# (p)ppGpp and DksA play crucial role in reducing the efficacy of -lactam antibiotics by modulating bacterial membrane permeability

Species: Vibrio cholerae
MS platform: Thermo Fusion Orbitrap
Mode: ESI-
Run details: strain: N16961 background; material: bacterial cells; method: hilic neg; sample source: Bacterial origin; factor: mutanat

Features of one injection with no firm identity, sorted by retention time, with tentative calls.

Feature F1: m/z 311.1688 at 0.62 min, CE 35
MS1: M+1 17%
119.8704:5 183.0116:46[C8H7O3S-] 252.2326:6 291.2133:6 311.1679:100[C17H27O3S- precursor]
-> Ion formula probably C17H27O3S-. Estimated probability 0.62.
Structure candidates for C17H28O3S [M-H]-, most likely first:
C11-LAS, CCCCCCC(CCCC)c1ccc(S(=O)(=O)O)cc1 28%
4-undecan-3-ylbenzenesulfonic acid, CCCCCCCCC(CC)c1ccc(S(=O)(=O)O)cc1 8%
none of these 64%

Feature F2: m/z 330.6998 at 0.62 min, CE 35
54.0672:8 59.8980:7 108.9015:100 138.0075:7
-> Reads as inorganic or metal-containing ion. Estimated probability 0.65.

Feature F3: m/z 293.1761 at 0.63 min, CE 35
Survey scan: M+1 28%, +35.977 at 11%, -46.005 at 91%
51.0062:15 97.9540:10 110.8984:31 124.8365:12 207.0500:11 220.1462:41[C14H20O2-•] 221.1543:100[C14H21O2- loss of C3H4O2] 225.1220:11 236.1049:36[C13H16O4-•]
-> Ion formula C17H25O4-; adduct and structure open. A better scan would help confirm this. Estimated probability 0.98.

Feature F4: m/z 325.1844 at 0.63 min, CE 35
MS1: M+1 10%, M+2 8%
53.0369:8 59.0133:15[C2H3O2-] 92.9276:10 183.0117:46[C8H7O3S-] 201.8559:7 322.8749:8 325.1834:100[C18H29O3S- precursor]
-> Ion formula probably C18H29O3S-. Estimated probability 0.58.
Structure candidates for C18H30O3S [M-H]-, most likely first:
Dodecylbenzenesulfonic acid, CCCCCCCCCCCCc1ccc(S(=O)(=O)O)cc1 26%
2-dodecylbenzenesulfonic acid, CCCCCCCCCCCCc1ccccc1S(=O)(=O)O 5%
4-dodecan-3-ylbenzenesulfonic acid, CCCCCCCCCC(CC)c1ccc(S(=O)(=O)O)cc1 4%
none of these 65%

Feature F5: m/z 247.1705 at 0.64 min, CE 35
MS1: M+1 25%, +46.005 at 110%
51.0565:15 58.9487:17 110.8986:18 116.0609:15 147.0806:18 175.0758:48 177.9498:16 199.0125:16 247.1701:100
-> Ion formula probably C16H23O2-.

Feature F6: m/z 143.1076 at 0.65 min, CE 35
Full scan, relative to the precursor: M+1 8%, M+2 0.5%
59.0135:100[C2H3O2- loss of C6H12] 143.1073:31[C8H15O2- precursor]
-> Likely formula C8H16O2 ([M-H]-, ion C8H15O2-). Estimated probability 0.74.
Structure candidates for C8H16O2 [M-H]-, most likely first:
Hexyl acetate, CCCCCCOC(C)=O 25%
none of these 75%

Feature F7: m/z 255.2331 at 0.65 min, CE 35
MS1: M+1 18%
59.0135:42[C2H3O2-] 62.9284:2 75.0785:2 76.9870:2 89.0209:2 156.9908:2 207.9255:2 219.8450:11 251.2350:2 255.2325:100[C16H31O2- precursor]
-> Ion formula C16H31O2-; adduct and structure open. A better scan would help confirm this. Estimated probability 0.96.
Structure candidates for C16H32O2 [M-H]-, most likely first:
tetradecan-2-yl acetate, CCCCCCCCCCCCC(C)OC(C)=O 8%
Tetradecyl acetate, CCCCCCCCCCCCCCOC(C)=O 5%
tetradecan-6-yl acetate, CCCCCCCCC(CCCCC)OC(C)=O 5%
tetradecan-7-yl acetate, CCCCCCCC(CCCCCC)OC(C)=O 5%
none of these 77%

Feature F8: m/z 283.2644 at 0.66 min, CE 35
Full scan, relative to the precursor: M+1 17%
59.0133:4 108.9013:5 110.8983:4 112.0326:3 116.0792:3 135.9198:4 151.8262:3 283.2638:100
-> Ion formula C18H35O2-; adduct and structure open.

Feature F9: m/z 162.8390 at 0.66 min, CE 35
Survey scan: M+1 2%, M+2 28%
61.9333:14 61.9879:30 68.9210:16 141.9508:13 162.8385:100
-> Reads as inorganic or metal-containing ion. Estimated probability 0.65.

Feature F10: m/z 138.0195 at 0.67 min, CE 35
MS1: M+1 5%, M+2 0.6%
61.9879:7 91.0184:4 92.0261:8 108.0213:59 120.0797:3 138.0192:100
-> Ion formula C6H4NO3-; adduct and structure open.

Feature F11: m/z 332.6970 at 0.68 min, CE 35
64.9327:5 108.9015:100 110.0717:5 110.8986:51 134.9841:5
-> Reads as inorganic or metal-containing ion. Estimated probability 0.65.

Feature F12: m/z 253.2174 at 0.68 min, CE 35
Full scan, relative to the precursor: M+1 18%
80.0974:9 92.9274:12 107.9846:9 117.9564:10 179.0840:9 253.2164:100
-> Ion formula probably C16H29O2-.

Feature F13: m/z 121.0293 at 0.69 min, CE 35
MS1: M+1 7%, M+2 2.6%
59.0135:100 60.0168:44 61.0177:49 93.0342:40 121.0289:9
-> Likely formula C7H6O2 ([M-H]-, ion C7H5O2-).

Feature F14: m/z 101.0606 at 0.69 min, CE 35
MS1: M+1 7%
59.0135:100[C2H3O2- loss of C3H6] 60.9463:11 72.0027:12 77.8804:10 81.9204:12 101.0603:25[C5H9O2- precursor]
-> Likely formula C5H10O2 ([M-H]-, ion C5H9O2-). A better scan would help confirm this. Estimated probability 0.72.

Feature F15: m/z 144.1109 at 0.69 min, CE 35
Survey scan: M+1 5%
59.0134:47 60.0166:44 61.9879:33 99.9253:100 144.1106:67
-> Ion formula probably C8H15O2-. The selected precursor is its M+1 isotope peak.

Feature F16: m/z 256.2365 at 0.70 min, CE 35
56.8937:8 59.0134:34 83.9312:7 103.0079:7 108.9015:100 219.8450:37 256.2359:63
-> Ion formula C16H31O2-; adduct and structure open. The selected precursor is its M+1 isotope peak. The spectrum may be mixed.

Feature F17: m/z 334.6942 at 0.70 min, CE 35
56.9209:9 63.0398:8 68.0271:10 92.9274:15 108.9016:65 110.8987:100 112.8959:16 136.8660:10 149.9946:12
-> Reads as inorganic or metal-containing ion. Estimated probability 0.80.

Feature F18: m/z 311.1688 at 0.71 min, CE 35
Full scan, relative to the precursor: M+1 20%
59.0134:8[C2H3O2-] 89.0317:6 117.8677:7 128.9591:9 153.9193:7 168.8476:6 183.0117:47[C8H7O3S-] 184.0193:7[C8H8O3S-•] 225.9780:6 311.1678:100[C17H27O3S- precursor]
-> Ion formula probably C17H27O3S-. Estimated probability 0.51.
Structure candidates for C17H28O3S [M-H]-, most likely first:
4-undecylbenzenesulfonic acid, CCCCCCCCCCCc1ccc(S(=O)(=O)O)cc1 16%
4-undecan-3-ylbenzenesulfonic acid, CCCCCCCCC(CC)c1ccc(S(=O)(=O)O)cc1 7%
none of these 77%

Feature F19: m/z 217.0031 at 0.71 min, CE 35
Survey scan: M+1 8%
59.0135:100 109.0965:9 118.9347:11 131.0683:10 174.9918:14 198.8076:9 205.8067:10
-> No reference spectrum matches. Formula: undetermined. Mass differences fit C2H2O to 174.9918.

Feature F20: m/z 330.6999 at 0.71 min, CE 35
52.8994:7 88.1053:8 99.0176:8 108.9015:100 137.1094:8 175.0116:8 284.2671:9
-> Reads as inorganic or metal-containing ion. A better scan would help confirm this. Estimated probability 0.78.

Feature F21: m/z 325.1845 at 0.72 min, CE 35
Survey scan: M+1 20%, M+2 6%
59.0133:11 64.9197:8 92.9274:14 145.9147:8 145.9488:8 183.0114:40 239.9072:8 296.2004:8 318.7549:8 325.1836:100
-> Ion formula probably C18H29O3S-. A better scan would help confirm this.

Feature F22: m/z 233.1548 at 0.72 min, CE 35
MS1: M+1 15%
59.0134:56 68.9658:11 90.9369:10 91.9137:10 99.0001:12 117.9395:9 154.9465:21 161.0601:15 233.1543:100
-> Ion formula C15H21O2-; adduct and structure open. A better scan would help confirm this.

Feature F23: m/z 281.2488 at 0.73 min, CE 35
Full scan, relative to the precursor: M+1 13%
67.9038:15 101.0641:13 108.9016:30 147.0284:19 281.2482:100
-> Ion formula probably C18H33O2-.

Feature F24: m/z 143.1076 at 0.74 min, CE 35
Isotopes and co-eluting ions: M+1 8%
59.0135:100[C2H3O2- loss of C6H12] 143.1073:29[C8H15O2- precursor]
-> Likely formula C8H16O2 ([M-H]-, ion C8H15O2-). Estimated probability 0.74.
Structure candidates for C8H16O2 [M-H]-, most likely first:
Hexyl acetate, CCCCCCOC(C)=O 25%
none of these 75%

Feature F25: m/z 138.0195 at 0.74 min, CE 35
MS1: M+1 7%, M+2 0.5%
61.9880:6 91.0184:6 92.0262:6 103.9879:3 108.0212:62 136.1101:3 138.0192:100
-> Ion formula C6H4NO3-; adduct and structure open.

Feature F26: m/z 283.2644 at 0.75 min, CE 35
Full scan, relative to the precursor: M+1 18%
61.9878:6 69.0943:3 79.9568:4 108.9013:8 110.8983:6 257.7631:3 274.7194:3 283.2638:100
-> Ion formula probably C18H35O2-.

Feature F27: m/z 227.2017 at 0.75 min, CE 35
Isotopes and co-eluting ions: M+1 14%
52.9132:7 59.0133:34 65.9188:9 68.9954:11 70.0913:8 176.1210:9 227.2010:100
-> Ion formula C14H27O2-; adduct and structure open.

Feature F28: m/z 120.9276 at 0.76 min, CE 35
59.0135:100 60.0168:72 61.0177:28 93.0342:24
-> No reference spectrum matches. Formula: undetermined. The spectrum may be mixed.

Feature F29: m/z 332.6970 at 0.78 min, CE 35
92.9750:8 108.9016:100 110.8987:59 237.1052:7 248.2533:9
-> Reads as inorganic or metal-containing ion. Estimated probability 0.65.

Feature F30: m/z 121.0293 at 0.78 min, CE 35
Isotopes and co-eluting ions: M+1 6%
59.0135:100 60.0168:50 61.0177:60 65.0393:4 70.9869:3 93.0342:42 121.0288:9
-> Likely formula C7H6O2 ([M-H]-, ion C7H5O2-).

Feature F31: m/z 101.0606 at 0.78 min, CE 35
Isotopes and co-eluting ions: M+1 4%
50.0676:13 59.0135:100[C2H3O2- loss of C3H6] 59.9802:13 70.9475:14 101.0603:24[C5H9O2- precursor]
-> Ion formula probably C5H9O2-. Estimated probability 0.67.

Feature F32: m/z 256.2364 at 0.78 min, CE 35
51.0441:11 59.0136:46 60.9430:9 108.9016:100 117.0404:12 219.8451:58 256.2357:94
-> Ion formula C16H31O2-; adduct and structure open. The selected precursor is its M+1 isotope peak. The spectrum may be mixed.

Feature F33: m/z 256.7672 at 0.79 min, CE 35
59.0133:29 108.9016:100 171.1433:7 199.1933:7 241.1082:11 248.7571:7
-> Reads as inorganic or metal-containing ion. A better scan would help confirm this. Estimated probability 0.78. The spectrum may be mixed.

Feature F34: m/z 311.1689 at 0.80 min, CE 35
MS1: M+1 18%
54.9866:6 59.0135:7[C2H3O2-] 86.9064:5 89.0886:5 133.9404:6 170.0041:6[C7H6O3S-•] 183.0120:42[C8H7O3S-] 189.2240:6 262.0216:5 311.1682:100[C17H27O3S- precursor]
-> Likely formula C17H28O3S ([M-H]-, ion C17H27O3S-). Estimated probability 0.78.
Structure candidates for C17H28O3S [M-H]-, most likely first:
4-undecylbenzenesulfonic acid, CCCCCCCCCCCc1ccc(S(=O)(=O)O)cc1 43%
4-undecan-3-ylbenzenesulfonic acid, CCCCCCCCC(CC)c1ccc(S(=O)(=O)O)cc1 5%
C11-LAS, CCCCCCC(CCCC)c1ccc(S(=O)(=O)O)cc1 3%
none of these 49%
